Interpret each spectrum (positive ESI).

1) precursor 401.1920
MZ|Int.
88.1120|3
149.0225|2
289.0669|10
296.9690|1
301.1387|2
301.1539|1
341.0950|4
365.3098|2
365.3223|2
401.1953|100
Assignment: Best ion formula, uncertain: C21H30NaO6+. Elutes at 6.6 min.

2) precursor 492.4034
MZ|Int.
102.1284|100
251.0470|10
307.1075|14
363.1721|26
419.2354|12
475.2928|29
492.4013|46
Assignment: Small ions: 102.1284 C6H16N+. Formula candidates: C30H54NO4+ 0.09. Elutes at 6.6 min.

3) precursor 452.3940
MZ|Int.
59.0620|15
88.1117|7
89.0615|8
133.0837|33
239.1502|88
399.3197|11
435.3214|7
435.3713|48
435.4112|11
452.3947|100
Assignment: Best ion formula, uncertain: C24H54NO6+. The call may need more than this one scan. Elutes at 6.6 min.

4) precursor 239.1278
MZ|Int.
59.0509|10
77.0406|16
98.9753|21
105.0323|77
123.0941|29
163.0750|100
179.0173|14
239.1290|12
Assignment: Best ion formula, uncertain: C13H19O4+. The call may need more than this one scan. Elutes at 6.7 min.

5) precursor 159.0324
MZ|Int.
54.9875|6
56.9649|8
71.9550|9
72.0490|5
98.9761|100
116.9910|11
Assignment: Reads as inorganic or metal-containing ion. (p = 0.80). Elutes at 6.8 min.

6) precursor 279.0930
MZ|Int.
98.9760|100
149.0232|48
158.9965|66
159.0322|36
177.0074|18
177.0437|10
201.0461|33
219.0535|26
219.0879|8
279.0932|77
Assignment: The ion is C18H16OP+. Some main peaks are unassigned, so the spectrum may be mixed. Elutes at 6.8 min.

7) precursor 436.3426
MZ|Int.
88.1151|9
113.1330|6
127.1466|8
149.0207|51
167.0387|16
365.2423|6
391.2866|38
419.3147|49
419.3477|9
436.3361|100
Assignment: Neutral losses: NH3 to 419.3147, C2H7N to 391.2866. Small ions: 113.1330 C8H17+. Elutes at 6.9 min.

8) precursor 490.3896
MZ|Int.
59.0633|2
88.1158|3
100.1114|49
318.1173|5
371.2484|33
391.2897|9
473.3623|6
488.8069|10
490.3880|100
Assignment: Neutral losses: NH3 to 473.3623. Small ions: 100.1114 C6H14N+. Elutes at 6.9 min.

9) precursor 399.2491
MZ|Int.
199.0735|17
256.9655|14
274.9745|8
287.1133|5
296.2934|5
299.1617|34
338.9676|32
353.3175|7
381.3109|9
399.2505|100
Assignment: [M+H]+ of C18H39O7P: Tri(butoxyethyl)phosphate, CCCCOCCOP(=O)(OCCOCCCC)OCCOCCCC, or an isomer much like it. Elutes at 6.9 min.

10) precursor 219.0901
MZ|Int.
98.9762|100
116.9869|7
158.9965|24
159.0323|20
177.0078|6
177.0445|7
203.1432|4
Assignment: Reads as metal adduct ion. (p = 0.71). Elutes at 7.0 min.

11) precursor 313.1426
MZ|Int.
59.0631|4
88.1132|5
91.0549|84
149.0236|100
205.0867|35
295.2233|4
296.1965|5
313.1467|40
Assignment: [M+H]+ of C19H20O4; probably Benzyl butyl phthalate, CCCCOC(=O)c1ccccc1C(=O)OCc1ccccc1 or a near isomer. (p = 0.80). Elutes at 7.1 min.
Peaks: 91.0549 = C7H7+; 149.0236 = C8H5O3+; 205.0867 = C12H13O3+; 313.1467 = C19H21O4+ (precursor)
Structure candidates for C19H20O4 [M+H]+, most likely first: Benzyl butyl phthalate, CCCCOC(=O)c1ccccc1C(=O)OCc1ccccc1: 0.44; none of these: 0.56

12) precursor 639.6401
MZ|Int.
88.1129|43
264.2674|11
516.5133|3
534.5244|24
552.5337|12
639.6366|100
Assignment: Small ions: 88.1129 C5H14N+. Formula candidates: C40H83N2O3+ 0.38. Elutes at 7.1 min.

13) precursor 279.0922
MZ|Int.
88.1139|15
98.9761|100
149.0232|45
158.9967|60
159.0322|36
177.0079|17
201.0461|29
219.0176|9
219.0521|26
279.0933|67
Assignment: Reads as metal adduct ion. (p = 0.56). Elutes at 7.6 min.

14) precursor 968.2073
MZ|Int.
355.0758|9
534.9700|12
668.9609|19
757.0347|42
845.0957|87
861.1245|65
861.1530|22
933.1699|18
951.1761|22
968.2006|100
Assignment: Neutral losses: NH3 to 951.1761, H2O + NH3 to 933.1699. Elutes at 7.6 min.

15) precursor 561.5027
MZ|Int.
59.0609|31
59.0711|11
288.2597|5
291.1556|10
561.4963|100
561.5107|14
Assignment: Best ion formula, uncertain: C35H65N2O3+. Another ion of the same compound would help confirm this. (p = 0.76). Elutes at 7.7 min.
Peaks: 59.0609 = C2H7N2+; 561.4963 = C35H65N2O3+ (precursor)

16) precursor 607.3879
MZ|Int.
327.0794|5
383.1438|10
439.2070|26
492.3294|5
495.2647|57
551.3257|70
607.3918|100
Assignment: C38H56O4P+; most likely C38H55O4P as [M+H]+. No structure assigned. (p = 0.86). Elutes at 7.7 min.
Peaks: 495.2647 = C30H40O4P+; 551.3257 = C34H48O4P+ (C4H8 lost); 607.3918 = C38H56O4P+ (precursor)
Structure candidates for C38H55O4P [M+H]+, most likely first: CC(C)(C)c1ccc(OP(=O)(Oc2ccc(C(C)(C)C)cc2C(C)(C)C)Oc2ccc(C(C)(C)C)cc2C(C)(C)C)cc1 (in silico): 0.16; (2-tert-butylphenyl) bis(2,4-ditert-butylphenyl) phosphate, CC(C)(C)c1ccc(OP(=O)(Oc2ccccc2C(C)(C)C)Oc2ccc(C(C)(C)C)cc2C(C)(C)C)c(C(C)(C)C)c1: 0.04; none of these: 0.80

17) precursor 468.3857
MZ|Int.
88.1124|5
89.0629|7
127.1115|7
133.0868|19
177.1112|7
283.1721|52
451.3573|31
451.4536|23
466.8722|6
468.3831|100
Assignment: Neutral losses: NH3 to 451.3573. Small ions: 133.0868 C6H13O3+, 88.1124 C5H14N+. Elutes at 7.8 min.

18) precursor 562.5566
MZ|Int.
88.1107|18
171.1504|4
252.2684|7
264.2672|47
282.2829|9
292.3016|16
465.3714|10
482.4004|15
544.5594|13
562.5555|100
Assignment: Best ion formula, uncertain: C37H72NO2+. (p = 0.80). Elutes at 7.8 min.
Peaks: 252.2684 = C17H34N+; 264.2672 = C18H34N+; 292.3016 = C20H38N+; 562.5555 = C37H72NO2+ (precursor)

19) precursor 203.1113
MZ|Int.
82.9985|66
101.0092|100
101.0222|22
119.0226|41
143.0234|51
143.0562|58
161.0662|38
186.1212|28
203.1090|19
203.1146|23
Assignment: No annotation. Elutes at 8.0 min.

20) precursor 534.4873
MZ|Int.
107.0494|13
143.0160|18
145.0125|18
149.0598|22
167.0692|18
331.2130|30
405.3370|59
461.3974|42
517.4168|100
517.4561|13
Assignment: C34H64NO3+; most likely C34H60O3 as [M+NH4]+. No structure assigned. Elutes at 8.0 min.

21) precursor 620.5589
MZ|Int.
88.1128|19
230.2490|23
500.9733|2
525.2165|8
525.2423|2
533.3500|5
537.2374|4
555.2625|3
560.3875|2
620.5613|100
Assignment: Best ion formula, uncertain: C39H74NO4+. Another ion of the same compound would help confirm this. (p = 0.56). Elutes at 8.1 min.
Peaks: 88.1128 = C5H14N+; 230.2490 = C14H32NO+; 620.5613 = C39H74NO4+ (precursor)

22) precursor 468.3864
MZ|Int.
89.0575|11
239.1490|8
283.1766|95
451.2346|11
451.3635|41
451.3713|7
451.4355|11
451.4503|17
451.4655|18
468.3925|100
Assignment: Best ion formula, uncertain: C24H54NO7+. The call may need more than this one scan. (p = 0.56). Elutes at 8.5 min.
Peaks: 239.1490 = C10H23O6+; 283.1766 = C12H27O7+; 451.3635 = C24H51O7+ (NH3 lost); 468.3925 = C24H54NO7+ (precursor)

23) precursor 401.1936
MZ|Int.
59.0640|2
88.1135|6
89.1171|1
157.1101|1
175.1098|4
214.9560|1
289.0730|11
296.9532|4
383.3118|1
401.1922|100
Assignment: C21H30NaO6+; most likely C21H30O6 as [M+Na]+. No structure assigned. Elutes at 8.5 min.

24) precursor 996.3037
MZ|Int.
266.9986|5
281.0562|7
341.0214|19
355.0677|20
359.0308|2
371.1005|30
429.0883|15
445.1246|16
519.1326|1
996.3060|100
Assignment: Reads as siloxane background ion. (p = 0.95). Elutes at 8.7 min.

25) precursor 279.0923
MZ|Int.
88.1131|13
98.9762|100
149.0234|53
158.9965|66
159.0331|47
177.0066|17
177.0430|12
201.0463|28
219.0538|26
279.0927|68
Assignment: The ion is C18H16OP+. Some main peaks are unassigned, so the spectrum may be mixed. Elutes at 8.8 min.

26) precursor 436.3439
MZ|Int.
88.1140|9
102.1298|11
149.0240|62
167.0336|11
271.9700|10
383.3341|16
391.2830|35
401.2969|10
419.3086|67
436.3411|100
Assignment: Unassigned. Elutes at 8.8 min.

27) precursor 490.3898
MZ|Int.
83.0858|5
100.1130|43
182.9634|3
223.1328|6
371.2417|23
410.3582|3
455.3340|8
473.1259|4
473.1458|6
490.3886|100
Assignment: Best ion formula, uncertain: C30H52NO4+. The call may need more than this one scan. (p = 0.73). Elutes at 8.9 min.
Peaks: 83.0858 = C6H11+; 100.1130 = C6H14N+; 223.1328 = C13H19O3+; 490.3886 = C30H52NO4+ (precursor)

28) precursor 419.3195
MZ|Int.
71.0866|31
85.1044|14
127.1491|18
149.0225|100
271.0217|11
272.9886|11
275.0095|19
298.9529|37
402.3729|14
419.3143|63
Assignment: Small ions: 127.1491 C9H19+, 71.0866 C5H11+. Elutes at 8.9 min.

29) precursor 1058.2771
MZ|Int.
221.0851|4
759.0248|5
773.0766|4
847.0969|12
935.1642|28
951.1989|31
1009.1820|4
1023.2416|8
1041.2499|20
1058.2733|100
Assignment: Neutral losses: NH3 to 1041.2499, H2O + NH3 to 1023.2416. Elutes at 9.1 min.

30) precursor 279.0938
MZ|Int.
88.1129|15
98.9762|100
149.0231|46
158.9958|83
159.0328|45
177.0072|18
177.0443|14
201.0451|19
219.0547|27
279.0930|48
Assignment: The ion is C18H16OP+. Some main peaks are unassigned, so the spectrum may be mixed. Elutes at 9.5 min.

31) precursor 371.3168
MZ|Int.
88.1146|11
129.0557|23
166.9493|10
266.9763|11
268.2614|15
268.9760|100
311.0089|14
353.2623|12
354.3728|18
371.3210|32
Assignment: C22H43O4+; most likely C22H42O4 as [M+H]+. No structure assigned. Elutes at 9.5 min.

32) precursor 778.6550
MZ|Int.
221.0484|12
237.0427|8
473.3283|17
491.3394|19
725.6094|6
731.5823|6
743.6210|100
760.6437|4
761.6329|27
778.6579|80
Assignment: Best ion formula, uncertain: C47H88NO7+. The call may need more than this one scan. (p = 0.52). Elutes at 9.6 min.
Peaks: 725.6094 = C47H81O5+ (2 H2O + NH3 lost); 743.6210 = C47H83O6+ (H2O + NH3 lost); 760.6437 = C47H86NO6+ (H2O lost); 761.6329 = C47H85O7+ (NH3 lost); 778.6579 = C47H88NO7+ (precursor)

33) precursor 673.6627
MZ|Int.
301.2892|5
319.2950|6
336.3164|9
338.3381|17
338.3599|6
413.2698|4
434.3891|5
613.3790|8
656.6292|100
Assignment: Formula candidates: C49H85+ 0.14. Elutes at 9.6 min.

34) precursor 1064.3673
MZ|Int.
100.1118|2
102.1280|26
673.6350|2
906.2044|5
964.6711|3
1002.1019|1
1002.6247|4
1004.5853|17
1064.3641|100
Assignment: Small ions: 102.1280 C6H16N+, 100.1118 C6H14N+. Elutes at 9.7 min.

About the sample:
This injection: method: reversed phase LC-QTOF; run type: standard; material: lipid standards
Title: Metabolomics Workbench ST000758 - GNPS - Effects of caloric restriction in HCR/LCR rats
